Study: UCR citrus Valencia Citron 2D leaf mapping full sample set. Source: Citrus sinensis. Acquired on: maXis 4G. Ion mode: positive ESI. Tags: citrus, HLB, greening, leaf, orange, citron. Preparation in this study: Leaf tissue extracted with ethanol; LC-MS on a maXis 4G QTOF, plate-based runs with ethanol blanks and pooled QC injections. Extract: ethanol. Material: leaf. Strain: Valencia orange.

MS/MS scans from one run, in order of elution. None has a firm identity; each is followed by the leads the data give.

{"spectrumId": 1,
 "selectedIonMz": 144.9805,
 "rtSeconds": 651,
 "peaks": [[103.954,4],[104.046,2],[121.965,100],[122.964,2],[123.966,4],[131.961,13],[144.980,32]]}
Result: Best ion formula, uncertain: C2H7ClO3P+. This scan alone may not settle the call. Some main peaks are unassigned, so the spectrum may be mixed.

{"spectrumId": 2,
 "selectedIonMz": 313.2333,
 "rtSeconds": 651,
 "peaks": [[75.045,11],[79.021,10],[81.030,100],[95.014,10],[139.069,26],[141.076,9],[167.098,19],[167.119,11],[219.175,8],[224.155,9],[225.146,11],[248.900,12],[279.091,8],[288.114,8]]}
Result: Unknown.

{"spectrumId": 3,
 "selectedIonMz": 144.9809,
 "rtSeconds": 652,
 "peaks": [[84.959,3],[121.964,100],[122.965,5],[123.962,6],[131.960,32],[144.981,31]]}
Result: Reads as inorganic or metal-containing ion. Estimated probability 0.80.

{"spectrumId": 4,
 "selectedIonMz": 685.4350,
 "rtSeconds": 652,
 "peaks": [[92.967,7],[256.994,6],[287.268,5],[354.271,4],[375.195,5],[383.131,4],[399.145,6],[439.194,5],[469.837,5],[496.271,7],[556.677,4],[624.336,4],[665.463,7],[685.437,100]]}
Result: Ion formula C42H63NaO4P+; adduct and structure open. This ion alone may not settle the call.

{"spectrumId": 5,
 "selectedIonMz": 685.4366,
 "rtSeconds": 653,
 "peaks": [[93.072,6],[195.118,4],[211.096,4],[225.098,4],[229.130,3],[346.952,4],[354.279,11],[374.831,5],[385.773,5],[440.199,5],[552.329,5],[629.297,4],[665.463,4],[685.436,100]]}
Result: Ion formula C42H63NaO4P+; adduct and structure open. This ion alone may not settle the call.

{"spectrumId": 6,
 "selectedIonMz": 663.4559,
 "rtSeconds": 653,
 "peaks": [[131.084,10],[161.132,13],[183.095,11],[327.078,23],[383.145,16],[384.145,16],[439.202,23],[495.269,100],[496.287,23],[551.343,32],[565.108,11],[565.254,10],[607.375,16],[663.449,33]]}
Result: Best ion formula, uncertain: C42H64O4P+.

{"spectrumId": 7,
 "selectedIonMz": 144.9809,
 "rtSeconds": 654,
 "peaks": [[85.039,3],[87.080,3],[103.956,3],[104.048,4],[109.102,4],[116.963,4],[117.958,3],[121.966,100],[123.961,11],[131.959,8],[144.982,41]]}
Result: Reads as inorganic or metal-containing ion. Estimated probability 0.80.

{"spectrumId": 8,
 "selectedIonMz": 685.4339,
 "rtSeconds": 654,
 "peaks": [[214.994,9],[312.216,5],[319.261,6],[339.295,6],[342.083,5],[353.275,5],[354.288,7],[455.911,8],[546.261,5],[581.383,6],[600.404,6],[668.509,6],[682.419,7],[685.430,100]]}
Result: Ion formula C42H63NaO4P+; adduct and structure open. This ion alone may not settle the call.

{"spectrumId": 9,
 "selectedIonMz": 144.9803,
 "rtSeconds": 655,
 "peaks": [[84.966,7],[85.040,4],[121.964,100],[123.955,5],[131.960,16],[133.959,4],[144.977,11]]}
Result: Best ion formula, uncertain: C2H7ClO3P+. This scan alone may not settle the call. Some main peaks are unassigned, so the spectrum may be mixed.

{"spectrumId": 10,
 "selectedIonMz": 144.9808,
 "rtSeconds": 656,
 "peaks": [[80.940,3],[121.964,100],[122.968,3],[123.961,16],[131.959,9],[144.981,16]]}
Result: Best ion formula, uncertain: C2H7ClO3P+. This scan alone may not settle the call. Some main peaks are unassigned, so the spectrum may be mixed.

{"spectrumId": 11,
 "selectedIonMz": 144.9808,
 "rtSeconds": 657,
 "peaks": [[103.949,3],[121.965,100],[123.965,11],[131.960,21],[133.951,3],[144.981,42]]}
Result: Reads as inorganic or metal-containing ion. Estimated probability 0.80.

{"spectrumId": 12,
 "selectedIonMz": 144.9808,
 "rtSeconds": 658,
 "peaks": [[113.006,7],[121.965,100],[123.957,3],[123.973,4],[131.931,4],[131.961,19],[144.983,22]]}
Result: Reads as inorganic or metal-containing ion. Estimated probability 0.80.

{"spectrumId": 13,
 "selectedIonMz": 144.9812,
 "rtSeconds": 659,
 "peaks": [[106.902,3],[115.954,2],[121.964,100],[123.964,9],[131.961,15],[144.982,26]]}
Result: Reads as inorganic or metal-containing ion. Estimated probability 0.80.

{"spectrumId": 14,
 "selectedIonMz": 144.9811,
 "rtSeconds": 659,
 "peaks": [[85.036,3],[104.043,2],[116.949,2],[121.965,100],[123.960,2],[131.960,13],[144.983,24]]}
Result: Reads as inorganic or metal-containing ion. Estimated probability 0.80.

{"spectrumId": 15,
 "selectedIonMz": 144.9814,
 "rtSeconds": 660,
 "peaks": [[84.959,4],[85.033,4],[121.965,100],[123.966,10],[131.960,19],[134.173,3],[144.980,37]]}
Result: Reads as inorganic or metal-containing ion. Estimated probability 0.80.
